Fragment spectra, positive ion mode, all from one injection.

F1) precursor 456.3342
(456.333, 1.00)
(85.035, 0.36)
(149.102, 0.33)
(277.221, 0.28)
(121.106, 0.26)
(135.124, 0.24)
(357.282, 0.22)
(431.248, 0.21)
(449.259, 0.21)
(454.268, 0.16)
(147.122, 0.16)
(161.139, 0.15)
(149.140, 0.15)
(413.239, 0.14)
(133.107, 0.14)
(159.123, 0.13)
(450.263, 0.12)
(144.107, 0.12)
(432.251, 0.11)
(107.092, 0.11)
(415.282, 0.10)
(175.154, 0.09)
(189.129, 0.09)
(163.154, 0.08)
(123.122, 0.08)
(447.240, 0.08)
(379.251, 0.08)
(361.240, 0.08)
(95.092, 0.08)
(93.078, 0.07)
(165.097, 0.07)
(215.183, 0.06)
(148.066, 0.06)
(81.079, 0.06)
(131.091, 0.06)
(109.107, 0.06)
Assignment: Ion formula C25H46NO6+; adduct and structure open. This scan alone may not settle the call. Some main peaks are unassigned, so the spectrum may be mixed. RT = 336 s

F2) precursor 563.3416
(563.343, 1.00) (C27H51N2O8S+ (precursor))
(491.321, 0.20) (C24H47N2O6S+ loss of C3H4O2)
(561.334, 0.07)
(492.323, 0.07)
(505.336, 0.04) (C25H49N2O6S+ loss of C2H2O2)
(355.266, 0.02)
(560.330, 0.02)
(438.326, 0.02)
(506.346, 0.02)
(429.232, 0.01)
(543.330, 0.01)
(447.247, 0.01)
(543.297, 0.01)
(407.111, 0.01)
(277.219, 0.01) (C18H29O2+)
(389.216, 0.01)
(465.249, 0.01)
(545.343, 0.01)
(159.125, 0.01)
(491.230, 0.01)
(543.189, 0.01)
(373.280, 0.01)
(440.338, 0.01)
(293.218, 0.01)
(333.177, 0.01)
(411.221, 0.01)
(547.367, 0.01)
(548.320, 0.01)
(126.028, 0.01)
(387.210, 0.01)
(433.273, 0.01)
(544.299, 0.01)
(120.086, 0.01)
(430.257, 0.01)
(149.137, 0.01)
(163.110, 0.01)
Assignment: Best ion formula, uncertain: C27H51N2O8S+. This scan alone may not settle the call. RT = 314 s.
Structure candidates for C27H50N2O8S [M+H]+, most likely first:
- C[N+](C)(C)CC(CC(=O)[O-])OC(=O)CCCCCCCC=CCCCCCCCC(=O)NCCS(=O)(=O)O (in silico), p=0.12
- other, p=0.88

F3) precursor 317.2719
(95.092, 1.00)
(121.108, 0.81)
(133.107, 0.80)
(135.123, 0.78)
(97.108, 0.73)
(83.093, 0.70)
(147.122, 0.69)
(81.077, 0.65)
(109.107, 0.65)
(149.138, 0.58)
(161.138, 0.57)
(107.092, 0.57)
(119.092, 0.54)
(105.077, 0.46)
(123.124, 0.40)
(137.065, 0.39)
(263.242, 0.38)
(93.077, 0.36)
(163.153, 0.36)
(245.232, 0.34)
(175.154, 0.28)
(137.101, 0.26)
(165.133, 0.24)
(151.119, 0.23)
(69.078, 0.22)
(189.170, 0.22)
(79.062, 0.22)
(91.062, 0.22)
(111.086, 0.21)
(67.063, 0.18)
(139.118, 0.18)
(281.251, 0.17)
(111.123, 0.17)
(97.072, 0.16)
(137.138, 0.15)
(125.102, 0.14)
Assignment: C18H37O4+; most likely C18H36O4 as [M+H]+. No structure assigned. Some main peaks are unassigned, so the spectrum may be mixed. RT = 334 s

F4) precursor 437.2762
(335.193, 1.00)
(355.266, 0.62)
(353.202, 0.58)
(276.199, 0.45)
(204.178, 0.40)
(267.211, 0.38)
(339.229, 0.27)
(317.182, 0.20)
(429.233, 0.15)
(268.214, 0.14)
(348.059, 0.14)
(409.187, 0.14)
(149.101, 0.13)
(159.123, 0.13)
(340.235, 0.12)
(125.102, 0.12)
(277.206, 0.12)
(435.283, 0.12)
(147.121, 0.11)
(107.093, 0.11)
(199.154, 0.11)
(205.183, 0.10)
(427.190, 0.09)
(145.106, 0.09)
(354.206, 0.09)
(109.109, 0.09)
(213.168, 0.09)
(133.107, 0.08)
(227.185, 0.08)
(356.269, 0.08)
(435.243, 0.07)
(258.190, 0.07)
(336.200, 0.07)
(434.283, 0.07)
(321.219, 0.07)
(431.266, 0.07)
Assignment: No formula scored well. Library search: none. RT = 323 s

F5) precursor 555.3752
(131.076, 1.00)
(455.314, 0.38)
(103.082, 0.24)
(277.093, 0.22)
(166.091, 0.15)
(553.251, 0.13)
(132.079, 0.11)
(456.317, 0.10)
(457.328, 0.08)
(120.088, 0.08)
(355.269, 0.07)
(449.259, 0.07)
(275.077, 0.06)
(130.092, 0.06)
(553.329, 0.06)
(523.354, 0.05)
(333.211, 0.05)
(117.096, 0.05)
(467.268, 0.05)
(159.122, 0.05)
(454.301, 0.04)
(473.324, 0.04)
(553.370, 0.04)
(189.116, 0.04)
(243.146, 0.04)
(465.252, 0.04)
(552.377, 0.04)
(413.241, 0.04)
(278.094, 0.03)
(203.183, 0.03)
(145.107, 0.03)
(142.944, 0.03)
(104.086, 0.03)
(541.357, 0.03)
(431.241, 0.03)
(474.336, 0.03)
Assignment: Best ion formula, uncertain: C27H55O11+. Another ion of the same compound would help confirm this. Some main peaks are unassigned, so the spectrum may be mixed. RT = 328 s

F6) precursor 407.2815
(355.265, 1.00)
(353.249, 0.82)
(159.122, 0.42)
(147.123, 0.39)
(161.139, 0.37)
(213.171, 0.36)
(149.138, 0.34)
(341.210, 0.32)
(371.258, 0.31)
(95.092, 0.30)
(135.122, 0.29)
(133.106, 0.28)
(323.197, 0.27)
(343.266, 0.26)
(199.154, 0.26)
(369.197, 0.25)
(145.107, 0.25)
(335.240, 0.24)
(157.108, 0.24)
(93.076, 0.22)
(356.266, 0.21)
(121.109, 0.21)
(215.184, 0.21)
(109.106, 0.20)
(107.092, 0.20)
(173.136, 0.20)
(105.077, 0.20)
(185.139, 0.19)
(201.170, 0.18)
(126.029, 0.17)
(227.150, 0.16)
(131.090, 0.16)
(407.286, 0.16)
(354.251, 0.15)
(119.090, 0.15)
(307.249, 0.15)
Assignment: Ion formula C24H39O5+; adduct and structure open. Some main peaks are unassigned, so the spectrum may be mixed. RT = 326 s

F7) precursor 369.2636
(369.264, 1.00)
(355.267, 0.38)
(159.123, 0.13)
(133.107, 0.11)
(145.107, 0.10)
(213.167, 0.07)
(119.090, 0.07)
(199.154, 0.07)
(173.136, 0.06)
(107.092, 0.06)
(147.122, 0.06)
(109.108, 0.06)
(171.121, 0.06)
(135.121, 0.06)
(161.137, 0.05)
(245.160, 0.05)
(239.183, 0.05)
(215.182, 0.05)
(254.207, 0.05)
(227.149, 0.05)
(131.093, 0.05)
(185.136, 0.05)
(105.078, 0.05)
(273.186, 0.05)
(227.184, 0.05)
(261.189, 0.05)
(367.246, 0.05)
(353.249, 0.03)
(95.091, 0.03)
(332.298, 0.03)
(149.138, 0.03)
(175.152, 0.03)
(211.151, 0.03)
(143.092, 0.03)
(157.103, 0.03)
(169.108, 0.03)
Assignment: Best ion formula, uncertain: C21H37O5+. Another ion of the same compound would help confirm this. RT = 327 s

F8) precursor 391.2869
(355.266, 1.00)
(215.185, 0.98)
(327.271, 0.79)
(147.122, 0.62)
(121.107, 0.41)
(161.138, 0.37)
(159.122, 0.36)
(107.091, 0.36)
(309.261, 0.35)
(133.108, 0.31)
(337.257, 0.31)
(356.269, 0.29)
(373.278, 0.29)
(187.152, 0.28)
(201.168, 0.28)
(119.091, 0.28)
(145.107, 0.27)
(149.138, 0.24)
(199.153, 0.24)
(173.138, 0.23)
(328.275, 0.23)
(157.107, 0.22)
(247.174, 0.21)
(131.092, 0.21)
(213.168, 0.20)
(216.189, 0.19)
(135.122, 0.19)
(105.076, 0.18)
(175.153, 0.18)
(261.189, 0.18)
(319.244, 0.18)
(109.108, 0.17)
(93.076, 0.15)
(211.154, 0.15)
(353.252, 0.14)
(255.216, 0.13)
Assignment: Ion formula C24H39O4+; adduct and structure open. This scan alone may not settle the call. Some main peaks are unassigned, so the spectrum may be mixed. RT = 332 s

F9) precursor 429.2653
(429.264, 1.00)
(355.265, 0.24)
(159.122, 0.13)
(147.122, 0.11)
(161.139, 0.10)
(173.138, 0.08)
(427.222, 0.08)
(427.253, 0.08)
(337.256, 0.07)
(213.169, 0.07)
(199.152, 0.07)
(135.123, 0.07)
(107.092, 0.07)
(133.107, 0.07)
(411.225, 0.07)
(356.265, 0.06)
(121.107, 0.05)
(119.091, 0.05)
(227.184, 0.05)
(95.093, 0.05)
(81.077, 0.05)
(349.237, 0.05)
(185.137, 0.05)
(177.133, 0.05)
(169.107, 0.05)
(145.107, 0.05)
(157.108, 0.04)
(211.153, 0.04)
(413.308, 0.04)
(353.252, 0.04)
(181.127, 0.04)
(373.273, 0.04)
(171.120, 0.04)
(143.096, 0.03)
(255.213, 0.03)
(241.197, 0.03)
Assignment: Best ion formula, uncertain: C24H38NaO5+. This scan alone may not settle the call. RT = 316 s

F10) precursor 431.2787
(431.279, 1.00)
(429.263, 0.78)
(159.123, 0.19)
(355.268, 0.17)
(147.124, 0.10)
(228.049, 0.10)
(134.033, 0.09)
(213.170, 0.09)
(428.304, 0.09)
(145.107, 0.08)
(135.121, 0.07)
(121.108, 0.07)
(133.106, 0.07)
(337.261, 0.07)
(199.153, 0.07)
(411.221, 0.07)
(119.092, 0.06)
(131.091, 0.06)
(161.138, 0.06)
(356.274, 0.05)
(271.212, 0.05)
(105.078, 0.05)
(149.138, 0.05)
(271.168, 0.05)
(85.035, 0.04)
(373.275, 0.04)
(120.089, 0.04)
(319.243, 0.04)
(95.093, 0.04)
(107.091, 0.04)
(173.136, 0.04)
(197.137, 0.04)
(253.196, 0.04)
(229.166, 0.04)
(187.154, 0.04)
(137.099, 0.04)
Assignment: Ion formula C24H40NaO5+; adduct and structure open. RT = 311 s

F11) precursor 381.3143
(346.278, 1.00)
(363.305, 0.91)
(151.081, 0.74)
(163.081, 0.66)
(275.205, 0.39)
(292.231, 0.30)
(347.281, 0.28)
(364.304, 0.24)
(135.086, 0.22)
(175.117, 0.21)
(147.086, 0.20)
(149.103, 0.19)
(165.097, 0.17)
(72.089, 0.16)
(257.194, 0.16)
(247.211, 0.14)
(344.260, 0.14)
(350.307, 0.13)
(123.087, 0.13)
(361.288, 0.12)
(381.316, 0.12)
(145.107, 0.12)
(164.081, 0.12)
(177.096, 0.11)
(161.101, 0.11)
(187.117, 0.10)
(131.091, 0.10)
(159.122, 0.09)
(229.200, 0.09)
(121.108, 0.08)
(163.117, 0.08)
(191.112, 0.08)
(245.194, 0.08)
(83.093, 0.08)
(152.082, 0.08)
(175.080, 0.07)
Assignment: Best ion formula, uncertain: C22H41N2O3+. This scan alone may not settle the call. Some main peaks are unassigned, so the spectrum may be mixed. RT = 319 s

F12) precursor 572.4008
(505.336, 1.00) (C26H49O9+ loss of CH9NO2)
(131.076, 0.42)
(103.082, 0.07)
(117.097, 0.04)
(189.116, 0.04)
(132.080, 0.03)
(569.246, 0.02)
(506.340, 0.02)
(142.945, 0.02)
(247.160, 0.02)
(447.291, 0.02)
(489.294, 0.02)
(175.140, 0.02)
(455.315, 0.01)
(465.248, 0.01)
(355.269, 0.01)
(570.257, 0.01)
(553.260, 0.01)
(471.282, 0.01)
(385.220, 0.01)
Assignment: C27H58NO11+; most likely C27H54O11 as [M+NH4]+. No structure assigned. Class: Organooxygen compounds. This scan alone may not settle the call. RT = 328 s.
Structure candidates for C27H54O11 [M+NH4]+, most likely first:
- CC(O)COC(C)COC(C)COC(C)COC(C)COC(C)COC(C)COC(C)COC(C)C(=O)O (in silico), p=0.17
- CC(O)COC(C)COC(C)COC(C)C(=O)OC(C)COC(C)COC(C)COC(C)COC(C)CO, p=0.05
- CC(O)COC(C)COC(C)COC(C)COC(C)COC(C)COC(C)COC(C)COCCC(=O)O, p=0.03
- other, p=0.75

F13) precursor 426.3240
(355.267, 1.00) (C24H35O2+ loss of H9NO3)
(356.270, 0.25)
(373.277, 0.17) (C24H37O3+ loss of 2 H2O + NH3)
(411.224, 0.15)
(147.123, 0.09)
(161.138, 0.08)
(213.169, 0.08)
(247.174, 0.08)
(159.123, 0.07)
(245.158, 0.06)
(337.255, 0.06) (C24H33O+ loss of H11NO4)
(145.106, 0.05)
(199.152, 0.05)
(393.213, 0.05)
(107.093, 0.05)
(261.187, 0.04)
(133.107, 0.04)
(173.138, 0.04)
(227.183, 0.04)
(412.228, 0.04)
(374.279, 0.04)
(185.138, 0.04)
(187.154, 0.03)
(105.076, 0.03)
(135.122, 0.03)
(273.191, 0.03)
(259.171, 0.03)
(121.107, 0.03)
(119.093, 0.03)
(241.200, 0.03)
(207.143, 0.03)
(254.208, 0.03)
(227.148, 0.03)
(255.212, 0.03)
(211.154, 0.02)
(319.246, 0.02)
Assignment: Tentatively cholic acid, CC(CCC(=O)O)C1CCC2C3C(O)CC4CC(O)CCC4(C)C3CC(O)C12C or a related isomer (C24H40O5, [M+NH4]+). This scan alone may not settle the call. RT = 321 s.
Structure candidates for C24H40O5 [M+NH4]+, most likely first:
- cholic acid, CC(CCC(=O)O)C1CCC2C3C(O)CC4CC(O)CCC4(C)C3CC(O)C12C, p=0.08
- 1,3,12-Trihydroxycholan-24-oic acid, CC(CCC(=O)O)C1CCC2C3CCC4CC(O)CC(O)C4(C)C3CC(O)C12C, p=0.04
- CC(CCC(=O)O)C1CC(O)C2C3CCC4CC(O)CCC4(C)C3C(O)CC12C, p=0.03
- other, p=0.85

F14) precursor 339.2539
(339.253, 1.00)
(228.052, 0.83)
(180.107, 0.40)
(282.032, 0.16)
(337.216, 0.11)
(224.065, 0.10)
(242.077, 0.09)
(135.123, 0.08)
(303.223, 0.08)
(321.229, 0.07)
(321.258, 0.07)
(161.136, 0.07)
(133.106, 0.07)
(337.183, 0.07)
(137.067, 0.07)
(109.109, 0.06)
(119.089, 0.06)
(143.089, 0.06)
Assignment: Ion formula C18H36NaO4+; adduct and structure open. Another ion of the same compound would help confirm this. Some main peaks are unassigned, so the spectrum may be mixed. RT = 334 s

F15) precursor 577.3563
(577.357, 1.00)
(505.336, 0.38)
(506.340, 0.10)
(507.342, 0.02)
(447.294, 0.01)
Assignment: C27H54NaO11+; most likely C27H54O11 as [M+Na]+. No structure assigned. Another ion of the same compound would help confirm this. RT = 327 s

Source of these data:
Organism or sample type: Mus musculus
MS platform: impact
Preparation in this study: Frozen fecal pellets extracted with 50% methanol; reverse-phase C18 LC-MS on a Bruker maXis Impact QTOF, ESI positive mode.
Extract: 50% methanol
Health: Chagas disease (infected)
Method: LC-MS C18 positive ESI, maXis Impact
Infection phase: post
Treatment: Trypanosoma cruzi infection (CL+Luc)
Time: day 24 post-infection
Latitude and longitude as deposited: 32.84 N, 117.26 W
Material: feces
Keywords: Chagas, fecal, Trypanosoma cruzi
